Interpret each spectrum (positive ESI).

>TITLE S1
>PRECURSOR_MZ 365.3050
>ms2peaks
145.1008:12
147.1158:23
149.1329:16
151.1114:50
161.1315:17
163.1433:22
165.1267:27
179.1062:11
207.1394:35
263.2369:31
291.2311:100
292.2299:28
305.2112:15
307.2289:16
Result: Likely formula C23H40O3 ([M+H]+, ion C23H41O3+). Observed at 233 s.
Peak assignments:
  165.1267: C11H17O+
  179.1062: C11H15O2+ (loss of C12H26O)
  263.2369: C18H31O+ (loss of C5H10O2)

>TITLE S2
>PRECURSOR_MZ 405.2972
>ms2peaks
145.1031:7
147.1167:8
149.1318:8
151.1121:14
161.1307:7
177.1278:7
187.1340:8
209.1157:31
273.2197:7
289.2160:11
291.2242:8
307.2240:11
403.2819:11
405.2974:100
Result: Formula: undetermined. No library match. Observed at 233 s.

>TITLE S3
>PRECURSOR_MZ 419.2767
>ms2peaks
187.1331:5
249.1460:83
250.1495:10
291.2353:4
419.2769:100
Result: Likely formula C23H40O5 ([M+Na]+, ion C23H40NaO5+). Observed at 235 s.
Chance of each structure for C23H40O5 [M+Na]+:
  CC(CC1CCCCC1)C(=O)OCC(O)COC(=O)C(C)CC1CCCCC1: 4%
  CC(C)=CCCC(C)CC(=O)OCC(O)COC(=O)CC(C)CCC=C(C)C: 4%
  something else: 92%
Peak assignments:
  187.1331: C10H19O3+
  249.1460: C13H22NaO3+ (loss of C10H18O2)
  419.2769: C23H40NaO5+ precursor

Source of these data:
MS platform: maXis
Study design: Synthetic mixtures of acyl esters were made by esterification with fatty acids of different chain lengths and analysed by LC-MS/MS to create reference MS/MS spectra. These spectra support reverse metabolomics searches of public data. No biological comparison is designed.
Method: LC-MS/MS, maXis Q-ToF, positive mode
Run type: standard
Material: synthetic acyl ester mixture with fatty acid C19:2
Dataset: Synthetic mixtures of acyl esters
Tags: acyl esters, lipid
